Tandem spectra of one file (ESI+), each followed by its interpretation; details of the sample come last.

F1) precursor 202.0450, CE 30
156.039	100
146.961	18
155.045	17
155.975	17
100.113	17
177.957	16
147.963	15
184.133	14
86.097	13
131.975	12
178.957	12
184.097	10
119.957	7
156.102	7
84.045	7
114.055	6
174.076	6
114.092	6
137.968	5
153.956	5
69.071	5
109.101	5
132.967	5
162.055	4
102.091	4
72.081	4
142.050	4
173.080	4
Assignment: By mass alone: 155.045 C6H7N2O3+. The spectrum may be mixed. Retention 10.8 min.

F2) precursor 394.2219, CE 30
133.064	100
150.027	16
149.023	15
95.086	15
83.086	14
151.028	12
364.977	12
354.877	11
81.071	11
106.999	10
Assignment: Ion formula probably C21H32NO6+. Retention 10.8 min.
Peaks:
  81.071: C6H9+
  83.086: C6H11+
  95.086: C7H11+
  133.064: C9H9O+
  149.023: C8H5O3+
Chance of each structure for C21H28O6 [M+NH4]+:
  6-Epiangustifolin, C=C1C(=O)C23CC1CC(O)C2C1(CCCC2(C)COC(OC)C21)COC3=O, p=12%
  C=C1C(=O)C23CC1CC(O)C2C12COC(OC)C1C(C)(C)CCC2OC3=O, p=4%
  C=C1C(=O)C23CC1CCC2C12C(CCC(C)(C)C1C(O)OC2OC)OC3=O, p=3%
  something else, p=81%

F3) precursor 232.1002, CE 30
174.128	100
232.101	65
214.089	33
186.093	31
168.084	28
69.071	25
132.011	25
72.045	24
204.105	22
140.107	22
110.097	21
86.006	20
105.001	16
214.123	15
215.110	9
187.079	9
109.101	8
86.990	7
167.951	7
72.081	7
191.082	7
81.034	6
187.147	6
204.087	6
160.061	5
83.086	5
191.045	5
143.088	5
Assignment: Ion formula probably C10H18NO3S+. Retention 10.8 min.
Peaks:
  69.071: C5H9+ (C5H9NO3S lost)
  72.045: C3H6NO+ (C7H12O2S lost)
  72.081: C4H10N+ (C6H8O3S lost)
  81.034: C5H5O+ (C5H13NO2S lost)
  83.086: C6H11+ (C4H7NO3S lost)
  86.006: C3H4NS+ (C7H14O3 lost)
  86.990: C3H3OS+ (C7H15NO2 lost)
  105.001: C3H5O2S+ (C7H13NO lost)
  109.101: C8H13+ (C2H5NO3S lost)
  110.097: C7H12N+ (C3H6O3S lost)
  132.011: C4H6NO2S+ (C6H12O lost)
  140.107: C8H14NO+ (C2H4O2S lost)
  168.084: C9H14NS+ (CH2O2 + H2O lost)
  187.079: C9H15O2S+ (CH3NO lost)
  204.105: C9H18NO2S+ (CO lost)
  232.101: precursor
Chance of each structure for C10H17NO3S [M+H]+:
  CCCCCC(=O)C1NC(C(=O)O)CS1 (in silico), p=15%
  something else, p=85%

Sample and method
Source: Mus musculus
MS platform: Thermo Q Exactive Orbitrap
Sample: method: positive mode; material: kidney; strain: C57BL/6; time: day 21 after surgery; treatment: sham surgery
Project: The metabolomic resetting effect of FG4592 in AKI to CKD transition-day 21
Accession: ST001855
